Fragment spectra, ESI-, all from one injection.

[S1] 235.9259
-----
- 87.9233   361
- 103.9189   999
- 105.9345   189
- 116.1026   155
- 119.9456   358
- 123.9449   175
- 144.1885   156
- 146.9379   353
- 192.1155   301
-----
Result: Reads as inorganic or metal-containing ion. Estimated probability 0.80. It comes off at 18.3 min. Energy setting: 25.

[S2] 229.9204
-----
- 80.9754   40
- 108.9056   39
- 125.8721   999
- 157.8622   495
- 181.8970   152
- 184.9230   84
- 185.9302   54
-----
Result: Reads as inorganic or metal-containing ion. Estimated probability 0.80. It comes off at 18.3 min. Energy setting: 25.

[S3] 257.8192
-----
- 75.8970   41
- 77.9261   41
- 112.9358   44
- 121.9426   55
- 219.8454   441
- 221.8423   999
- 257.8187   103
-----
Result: Reads as inorganic or metal-containing ion. This scan alone may not settle the call. Estimated probability 0.78. It comes off at 18.3 min. Energy setting: 25.

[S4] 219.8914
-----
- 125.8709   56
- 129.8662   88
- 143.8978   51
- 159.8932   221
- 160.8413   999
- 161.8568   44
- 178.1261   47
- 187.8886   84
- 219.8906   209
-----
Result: Reads as inorganic or metal-containing ion. Estimated probability 0.80. The spectrum may be mixed. It comes off at 18.4 min. Energy setting: 25.

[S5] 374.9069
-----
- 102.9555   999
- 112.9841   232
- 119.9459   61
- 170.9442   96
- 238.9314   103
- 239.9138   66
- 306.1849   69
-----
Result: Likely salt cluster ion: C5H5O10ClNa5-. Estimated probability 0.97. It comes off at 18.3 min. Energy setting: 25.

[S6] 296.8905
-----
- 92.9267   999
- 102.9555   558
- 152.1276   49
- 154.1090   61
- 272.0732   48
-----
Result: Likely salt cluster ion: C3H3O6Cl2Na4-. This scan alone may not settle the call. Estimated probability 0.92. It comes off at 18.3 min. Energy setting: 25.

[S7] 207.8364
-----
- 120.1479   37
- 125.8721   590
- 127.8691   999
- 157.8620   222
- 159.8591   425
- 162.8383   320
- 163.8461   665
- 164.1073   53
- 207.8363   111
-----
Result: Reads as inorganic or metal-containing ion. Estimated probability 0.80. It comes off at 18.3 min. Energy setting: 25.

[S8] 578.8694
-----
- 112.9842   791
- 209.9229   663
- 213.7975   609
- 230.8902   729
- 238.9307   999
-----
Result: Reads as inorganic or metal-containing ion. Estimated probability 0.65. It comes off at 18.3 min. Energy setting: 25.

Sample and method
Organism or sample type: Homo sapiens
Acquired on: Thermo Q Exactive Orbitrap
Sample: a blank or control run
Study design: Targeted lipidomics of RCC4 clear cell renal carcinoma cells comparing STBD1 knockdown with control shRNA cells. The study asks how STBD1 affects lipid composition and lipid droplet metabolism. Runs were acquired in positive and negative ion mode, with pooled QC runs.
Strain: RCC4
Material: renal cancer cells
Extract: methanol-chloroform lipid extraction
Genotype: control shRNA (shNC)
Medium: DMEM with 10% fetal bovine serum
Method: negative ion mode
Data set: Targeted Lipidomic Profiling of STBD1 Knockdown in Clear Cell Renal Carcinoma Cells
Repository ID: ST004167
